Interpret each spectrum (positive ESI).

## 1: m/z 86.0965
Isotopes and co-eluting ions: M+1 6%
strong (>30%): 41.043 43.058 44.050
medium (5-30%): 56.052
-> Ion formula C5H12N+; adduct and structure open. This scan alone may not settle the call. Some main peaks are unassigned, so the spectrum may be mixed. Eluted at 4.3 min.

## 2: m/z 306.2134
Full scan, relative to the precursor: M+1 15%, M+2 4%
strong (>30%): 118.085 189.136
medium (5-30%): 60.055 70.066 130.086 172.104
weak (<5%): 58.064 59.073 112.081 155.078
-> Small ions: 118.085 C5H12NO2+, 70.066 C4H8N+. Eluted at 4.4 min.

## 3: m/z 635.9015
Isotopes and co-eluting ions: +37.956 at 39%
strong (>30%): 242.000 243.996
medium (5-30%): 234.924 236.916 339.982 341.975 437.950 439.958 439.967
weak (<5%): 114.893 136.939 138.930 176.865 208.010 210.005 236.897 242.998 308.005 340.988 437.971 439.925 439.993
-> Reads as inorganic or metal-containing ion. Eluted at 4.2 min.

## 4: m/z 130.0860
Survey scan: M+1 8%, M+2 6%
strong (>30%): 70.065 [C4H8N+ loss of C2H4O2] 84.084
medium (5-30%): 41.037 [C3H5+ loss of C3H7NO2] 59.070 69.058 71.048 [C4H7O+ loss of C2H5NO] 72.044 [C3H6NO+ loss of C3H6O] 84.074
-> Likely formula C6H11NO2 ([M+H]+, ion C6H12NO2+). Eluted at 4.3 min.

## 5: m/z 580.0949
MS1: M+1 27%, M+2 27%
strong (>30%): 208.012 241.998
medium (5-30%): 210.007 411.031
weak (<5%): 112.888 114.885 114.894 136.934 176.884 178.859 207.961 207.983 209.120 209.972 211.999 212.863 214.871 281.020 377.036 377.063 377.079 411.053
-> Tentative formulas, best first: C16H28N3O16P2+ 0.32. Eluted at 4.3 min.

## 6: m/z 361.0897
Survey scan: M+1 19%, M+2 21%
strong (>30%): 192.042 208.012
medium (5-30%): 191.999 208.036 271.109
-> Tentative formulas, best first: C12H18N4O7P+ 0.16. Eluted at 4.3 min.

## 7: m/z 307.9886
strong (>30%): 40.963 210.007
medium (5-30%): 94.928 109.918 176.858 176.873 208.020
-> Reads as inorganic or metal-containing ion. Eluted at 4.2 min.

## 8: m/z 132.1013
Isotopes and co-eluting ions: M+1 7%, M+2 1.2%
strong (>30%): 41.038 [C3H5+ loss of C3H9NO2] 43.054 [C3H7+ loss of C3H7NO2] 44.050 [C2H6N+ loss of C4H8O2]
medium (5-30%): 86.100
weak (<5%): 43.915 55.016 55.053 69.067 73.063
-> [M+H]+ of C6H13NO2; a weak lead is Isoleucine, CCC(C)C(N)C(=O)O or something close to it. Class: Carboxylic acids and derivatives. Eluted at 4.2 min.
Chance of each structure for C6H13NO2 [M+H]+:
Isoleucine, CCC(C)C(N)C(=O)O, p=0.65
Leucine, CC(C)CC(N)C(=O)O, p=0.16
other, p=0.19

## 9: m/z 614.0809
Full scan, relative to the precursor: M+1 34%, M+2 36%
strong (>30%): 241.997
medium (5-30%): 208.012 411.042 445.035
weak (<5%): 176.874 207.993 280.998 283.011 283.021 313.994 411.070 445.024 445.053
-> Tentative formulas, best first: C31H21NO11P+ 0.18. Eluted at 4.3 min.

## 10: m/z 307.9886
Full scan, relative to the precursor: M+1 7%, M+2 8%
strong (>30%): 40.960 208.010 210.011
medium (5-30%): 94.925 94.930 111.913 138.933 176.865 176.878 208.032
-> Reads as inorganic or metal-containing ion. Eluted at 4.2 min.

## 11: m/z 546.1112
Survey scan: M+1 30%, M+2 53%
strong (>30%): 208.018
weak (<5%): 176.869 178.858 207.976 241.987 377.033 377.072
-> Tentative formulas, best first: C18H28NO16S+ 0.13. Eluted at 4.3 min.

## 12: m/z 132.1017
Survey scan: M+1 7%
strong (>30%): 41.039 [C3H5+ loss of C3H9NO2] 43.054 [C3H7+ loss of C3H7NO2] 44.050 [C2H6N+ loss of C4H8O2]
medium (5-30%): 86.095
weak (<5%): 55.055 69.068
-> [M+H]+ of C6H13NO2; a weak lead is Isoleucine, CCC(C)C(N)C(=O)O or something close to it. Class: Carboxylic acids and derivatives. Eluted at 4.3 min.
Chance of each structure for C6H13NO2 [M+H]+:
Isoleucine, CCC(C)C(N)C(=O)O, p=0.65
Leucine, CC(C)CC(N)C(=O)O, p=0.16
other, p=0.19

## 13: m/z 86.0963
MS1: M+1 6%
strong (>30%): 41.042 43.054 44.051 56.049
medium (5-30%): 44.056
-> Ion formula C5H12N+; adduct and structure open. May be an in-source fragment. Some main peaks are unassigned, so the spectrum may be mixed. Eluted at 4.2 min.

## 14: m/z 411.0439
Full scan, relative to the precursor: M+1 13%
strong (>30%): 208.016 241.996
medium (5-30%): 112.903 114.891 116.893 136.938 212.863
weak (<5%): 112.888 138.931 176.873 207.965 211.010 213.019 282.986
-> Tentative formulas, best first: C12H16N2O12P+ 0.21. Eluted at 4.3 min.

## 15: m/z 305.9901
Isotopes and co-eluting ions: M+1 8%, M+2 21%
strong (>30%): 208.014 [C7H8NNaO3P+ loss of H3PO4]
medium (5-30%): 136.934 207.973
weak (<5%): 109.907
-> Likely formula C7H11NO7P2 ([M+Na]+, ion C7H11NNaO7P2+). This scan alone may not settle the call. Eluted at 4.3 min.
Chance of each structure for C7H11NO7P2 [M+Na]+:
Risedronate, O=P(O)(O)C(O)(Cc1cccnc1)P(=O)(O)O, p=0.23
(1-phosphonooxy-2-pyridin-3-ylethyl)phosphonic acid, O=P(O)(O)OC(Cc1cccnc1)P(=O)(O)O, p=0.10
O=P(O)(O)OC(Cc1ccccn1)P(=O)(O)O (in silico), p=0.03
other, p=0.64

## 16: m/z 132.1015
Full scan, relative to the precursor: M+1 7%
strong (>30%): 41.038 [C3H5+ loss of C3H9NO2] 43.055 [C3H7+ loss of C3H7NO2] 44.049 [C2H6N+ loss of C4H8O2] 86.097 [C5H12N+ loss of CH2O2]
weak (<5%): 42.032 43.020 43.922 55.023 55.053 69.068 73.024
-> [M+H]+ of C6H13NO2; a weak lead is Leucine, CC(C)CC(N)C(=O)O or something close to it. Class: Carboxylic acids and derivatives. Eluted at 4.3 min.
Chance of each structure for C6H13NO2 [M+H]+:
Leucine, CC(C)CC(N)C(=O)O, p=0.63
Isoleucine, CCC(C)C(N)C(=O)O, p=0.13
other, p=0.24

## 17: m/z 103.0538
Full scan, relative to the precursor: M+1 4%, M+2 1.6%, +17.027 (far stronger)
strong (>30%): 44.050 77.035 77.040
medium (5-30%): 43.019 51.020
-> Ion formula C8H7+; adduct and structure open. This scan alone may not settle the call. Some main peaks are unassigned, so the spectrum may be mixed. Eluted at 4.3 min.

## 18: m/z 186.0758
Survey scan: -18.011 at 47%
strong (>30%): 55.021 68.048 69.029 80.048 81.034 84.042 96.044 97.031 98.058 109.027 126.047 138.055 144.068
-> Likely formula C8H11NO4 ([M+H]+, ion C8H12NO4+). Eluted at 4.3 min.

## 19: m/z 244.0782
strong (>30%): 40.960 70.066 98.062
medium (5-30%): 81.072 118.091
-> Ion formula C8H15NNaO6+; adduct and structure open. This ion alone may not settle the call. Some main peaks are unassigned, so the spectrum may be mixed. The spectrum may be mixed. Eluted at 4.3 min.

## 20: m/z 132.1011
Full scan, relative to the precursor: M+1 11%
strong (>30%): 43.056 44.050 [C2H6N+ loss of C4H8O2]
medium (5-30%): 41.037 [C3H5+ loss of C3H9NO2] 86.096 [C5H12N+ loss of CH2O2]
weak (<5%): 43.917 45.030 69.072 73.064
-> [M+H]+ of C6H13NO2; a weak lead is Leucine, CC(C)CC(N)C(=O)O or something close to it. Class: Carboxylic acids and derivatives. Eluted at 4.2 min.
Chance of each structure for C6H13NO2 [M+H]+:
Leucine, CC(C)CC(N)C(=O)O, p=0.63
Isoleucine, CCC(C)C(N)C(=O)O, p=0.13
other, p=0.24

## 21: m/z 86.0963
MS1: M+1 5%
strong (>30%): 41.042 43.055 [C3H7+ loss of C2H5N] 44.050 [C2H6N+ loss of C3H6]
medium (5-30%): 42.039 56.055 70.067
-> Ion formula C5H12N+; adduct and structure open. May be an in-source fragment. Eluted at 4.3 min.

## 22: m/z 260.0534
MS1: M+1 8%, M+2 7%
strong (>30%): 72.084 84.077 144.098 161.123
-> Ion formula probably C8H15KNO6+. This ion alone may not settle the call. Some main peaks are unassigned, so the spectrum may be mixed. Eluted at 4.4 min.

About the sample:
Organism: Homo sapiens
MS platform: ABI Sciex 6600 TripleTOF
Genotype: circLARP2 knockout
Material: Cultured cells
Strain: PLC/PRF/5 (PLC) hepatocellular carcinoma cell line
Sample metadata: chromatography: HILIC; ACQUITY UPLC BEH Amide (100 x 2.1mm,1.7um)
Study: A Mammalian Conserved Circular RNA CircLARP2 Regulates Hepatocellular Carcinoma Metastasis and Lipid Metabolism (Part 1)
